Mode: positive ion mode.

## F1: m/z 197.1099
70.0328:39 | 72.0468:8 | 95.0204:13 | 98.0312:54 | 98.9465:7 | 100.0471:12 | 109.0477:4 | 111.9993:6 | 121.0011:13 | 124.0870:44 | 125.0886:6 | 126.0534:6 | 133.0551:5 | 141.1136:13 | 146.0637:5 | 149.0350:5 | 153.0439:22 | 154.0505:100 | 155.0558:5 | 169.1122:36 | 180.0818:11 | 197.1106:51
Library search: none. No confident formula. RT 4.6 min.

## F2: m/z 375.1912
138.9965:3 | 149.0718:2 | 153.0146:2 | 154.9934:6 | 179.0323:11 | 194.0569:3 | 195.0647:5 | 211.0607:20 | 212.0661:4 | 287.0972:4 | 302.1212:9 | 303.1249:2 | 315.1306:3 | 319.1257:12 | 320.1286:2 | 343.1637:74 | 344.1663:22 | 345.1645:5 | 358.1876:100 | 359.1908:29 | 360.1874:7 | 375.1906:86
Ion formula probably C20H27N2O5+. This ion alone may not settle the call. RT 4.6 min.

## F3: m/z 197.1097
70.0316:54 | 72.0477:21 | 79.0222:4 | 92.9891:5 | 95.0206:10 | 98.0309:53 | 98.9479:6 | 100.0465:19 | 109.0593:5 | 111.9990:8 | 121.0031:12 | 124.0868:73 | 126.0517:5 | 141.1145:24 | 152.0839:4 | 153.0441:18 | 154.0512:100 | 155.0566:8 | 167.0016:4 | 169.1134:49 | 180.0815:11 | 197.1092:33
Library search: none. No confident formula. Losses from the precursor: CO to 169.1134. RT 4.7 min.

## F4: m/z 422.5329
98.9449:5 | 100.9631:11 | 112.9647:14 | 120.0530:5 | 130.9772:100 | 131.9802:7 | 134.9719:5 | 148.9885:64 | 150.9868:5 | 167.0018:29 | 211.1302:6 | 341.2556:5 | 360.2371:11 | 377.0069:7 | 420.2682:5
Reads as inorganic or metal-containing ion. Estimated probability 0.80. RT 5.0 min.

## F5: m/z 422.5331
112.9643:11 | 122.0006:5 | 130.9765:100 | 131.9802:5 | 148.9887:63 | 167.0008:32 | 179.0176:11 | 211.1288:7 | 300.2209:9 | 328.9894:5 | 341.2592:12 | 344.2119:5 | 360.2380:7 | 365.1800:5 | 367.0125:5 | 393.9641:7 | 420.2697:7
Reads as inorganic or metal-containing ion. Estimated probability 0.80. RT 5.0 min.

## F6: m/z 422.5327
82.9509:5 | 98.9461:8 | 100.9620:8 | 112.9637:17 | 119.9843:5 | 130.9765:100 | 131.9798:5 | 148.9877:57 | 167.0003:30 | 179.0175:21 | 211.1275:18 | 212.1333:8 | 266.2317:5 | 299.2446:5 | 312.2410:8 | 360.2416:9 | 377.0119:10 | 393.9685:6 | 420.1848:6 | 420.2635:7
Reads as inorganic or metal-containing ion. Estimated probability 0.80. RT 5.1 min.

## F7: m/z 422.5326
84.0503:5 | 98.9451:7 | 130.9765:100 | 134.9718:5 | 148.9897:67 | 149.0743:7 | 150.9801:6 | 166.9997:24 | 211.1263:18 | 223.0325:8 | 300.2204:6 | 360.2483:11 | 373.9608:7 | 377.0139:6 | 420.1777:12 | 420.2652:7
Reads as inorganic or metal-containing ion. Estimated probability 0.80. RT 5.1 min.

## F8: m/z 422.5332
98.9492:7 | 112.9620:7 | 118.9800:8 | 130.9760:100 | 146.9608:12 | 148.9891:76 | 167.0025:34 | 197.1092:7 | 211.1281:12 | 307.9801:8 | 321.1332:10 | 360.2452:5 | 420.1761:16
Reads as inorganic or metal-containing ion. Estimated probability 0.80. RT 5.2 min.

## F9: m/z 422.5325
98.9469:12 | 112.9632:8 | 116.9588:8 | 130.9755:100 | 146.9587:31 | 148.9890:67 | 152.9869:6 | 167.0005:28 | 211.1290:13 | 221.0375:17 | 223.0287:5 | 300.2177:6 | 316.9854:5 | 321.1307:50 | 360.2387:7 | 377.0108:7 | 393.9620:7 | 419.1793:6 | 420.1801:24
Reads as inorganic or metal-containing ion. A better scan would help confirm this. Estimated probability 0.78. RT 5.2 min.

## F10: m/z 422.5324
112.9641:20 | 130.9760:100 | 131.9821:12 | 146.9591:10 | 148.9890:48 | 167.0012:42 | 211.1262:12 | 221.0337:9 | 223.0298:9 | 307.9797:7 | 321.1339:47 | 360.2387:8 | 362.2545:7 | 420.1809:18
Reads as inorganic or metal-containing ion. Estimated probability 0.80. RT 5.2 min.

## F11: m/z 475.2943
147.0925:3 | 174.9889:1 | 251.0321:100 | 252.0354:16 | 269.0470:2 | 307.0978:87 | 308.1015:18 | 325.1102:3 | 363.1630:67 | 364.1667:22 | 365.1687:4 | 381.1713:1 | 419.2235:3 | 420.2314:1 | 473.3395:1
Ion formula probably C26H35N8O+. This ion alone may not settle the call. Some main peaks are unassigned, so the spectrum may be mixed. RT 5.7 min.

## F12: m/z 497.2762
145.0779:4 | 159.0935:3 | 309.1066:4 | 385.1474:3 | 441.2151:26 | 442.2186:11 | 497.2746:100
Ion formula probably C26H34N8NaO+. A better scan would help confirm this. RT 5.7 min.

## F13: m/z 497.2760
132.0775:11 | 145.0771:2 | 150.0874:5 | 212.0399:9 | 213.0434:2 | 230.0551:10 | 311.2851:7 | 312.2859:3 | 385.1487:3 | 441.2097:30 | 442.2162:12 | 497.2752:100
Ion formula probably C26H34N8NaO+. A better scan would help confirm this. RT 5.7 min.

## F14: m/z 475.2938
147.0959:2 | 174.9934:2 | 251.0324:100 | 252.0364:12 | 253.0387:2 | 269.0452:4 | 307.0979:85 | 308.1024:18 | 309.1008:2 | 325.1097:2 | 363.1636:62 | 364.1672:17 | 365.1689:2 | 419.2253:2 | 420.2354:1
Ion formula probably C26H35N8O+. This ion alone may not settle the call. Some main peaks are unassigned, so the spectrum may be mixed. RT 5.7 min.

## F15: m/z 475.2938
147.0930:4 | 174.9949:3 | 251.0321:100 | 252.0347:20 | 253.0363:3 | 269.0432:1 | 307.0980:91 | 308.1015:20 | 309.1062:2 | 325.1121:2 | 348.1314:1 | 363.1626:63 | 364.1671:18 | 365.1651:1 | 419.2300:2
Ion formula probably C26H35N8O+. This ion alone may not settle the call. Some main peaks are unassigned, so the spectrum may be mixed. RT 5.8 min.

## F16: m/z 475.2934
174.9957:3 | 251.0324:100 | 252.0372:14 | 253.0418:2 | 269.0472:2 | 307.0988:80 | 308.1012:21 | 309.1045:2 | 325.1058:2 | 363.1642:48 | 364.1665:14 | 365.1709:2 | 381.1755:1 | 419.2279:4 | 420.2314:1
Ion formula probably C26H35N8O+. This ion alone may not settle the call. Some main peaks are unassigned, so the spectrum may be mixed. RT 5.9 min.

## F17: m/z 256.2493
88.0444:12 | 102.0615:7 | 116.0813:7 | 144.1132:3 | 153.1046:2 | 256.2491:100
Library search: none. No confident formula. RT 5.9 min.

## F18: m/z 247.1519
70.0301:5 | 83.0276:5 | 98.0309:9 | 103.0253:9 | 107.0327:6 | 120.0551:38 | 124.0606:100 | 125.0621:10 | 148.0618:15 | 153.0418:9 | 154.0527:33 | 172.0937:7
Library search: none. No confident formula. RT 6.1 min.

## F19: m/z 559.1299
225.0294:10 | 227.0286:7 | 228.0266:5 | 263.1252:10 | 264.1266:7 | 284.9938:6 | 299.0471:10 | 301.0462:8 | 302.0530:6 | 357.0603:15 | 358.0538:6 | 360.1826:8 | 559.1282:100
Ion formula probably C26H25ClN6NaO3S+. A better scan would help confirm this. Estimated probability 0.69. RT 6.2 min.
Fragment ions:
  228.0266: C5H8ClN5NaO2+
  264.1266: C14H19ClN3+
  302.0530: C15H9N3NaO3+
  358.0538: C21H12NO3S+
  360.1826: C21H22N5O+
  559.1282: C26H25ClN6NaO3S+ (precursor)
Ranked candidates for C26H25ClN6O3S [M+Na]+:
  N#CCCN(C1CCCC1)S(=O)(=O)c1ccc(Nc2ncc3c(n2)-c2ccc(Cl)cc2NC(=O)C3)cc1 (0.08)
  [C-]#[N+]CCN(C1CCCC1)S(=O)(=O)c1ccc(Nc2ncc3c(n2)-c2ccc(Cl)cc2NC(=O)C3)cc1 (0.03)
  none of these (0.89)

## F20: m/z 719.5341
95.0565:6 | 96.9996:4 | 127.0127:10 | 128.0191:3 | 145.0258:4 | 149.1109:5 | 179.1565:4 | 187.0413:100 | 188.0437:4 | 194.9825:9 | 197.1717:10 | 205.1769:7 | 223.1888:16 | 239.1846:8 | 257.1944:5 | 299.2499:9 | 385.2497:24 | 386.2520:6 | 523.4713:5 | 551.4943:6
Ion formula probably C38H76N2O8P+. This ion alone may not settle the call. Estimated probability 0.52. RT 6.7 min.
Fragment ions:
  145.0258: C2H10O5P+
  523.4713: C33H63O4+

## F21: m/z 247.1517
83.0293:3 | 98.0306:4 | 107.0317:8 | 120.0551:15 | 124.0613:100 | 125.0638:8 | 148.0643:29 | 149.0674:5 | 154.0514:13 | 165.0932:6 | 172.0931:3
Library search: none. No confident formula. RT 6.7 min.

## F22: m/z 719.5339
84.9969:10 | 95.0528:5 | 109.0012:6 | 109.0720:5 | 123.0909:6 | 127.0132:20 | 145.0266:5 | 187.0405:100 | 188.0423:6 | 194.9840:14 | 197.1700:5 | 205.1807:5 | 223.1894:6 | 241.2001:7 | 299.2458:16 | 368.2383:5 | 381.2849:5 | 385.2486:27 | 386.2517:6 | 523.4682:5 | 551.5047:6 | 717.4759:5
Ion formula probably C38H76N2O8P+. This ion alone may not settle the call. RT 6.7 min.

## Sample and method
Species: Micrococcus sp.
Instrument: impact HD
Preparation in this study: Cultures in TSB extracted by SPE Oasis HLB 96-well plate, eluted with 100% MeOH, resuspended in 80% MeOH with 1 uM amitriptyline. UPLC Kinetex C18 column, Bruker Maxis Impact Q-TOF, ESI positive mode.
Extract: SPE HLB, 100% MeOH elution
Setting: human skin isolate
Medium: TSB
Material: culture extract of skin isolate
Data set: Human Skin Microbiome Isolates
Keywords: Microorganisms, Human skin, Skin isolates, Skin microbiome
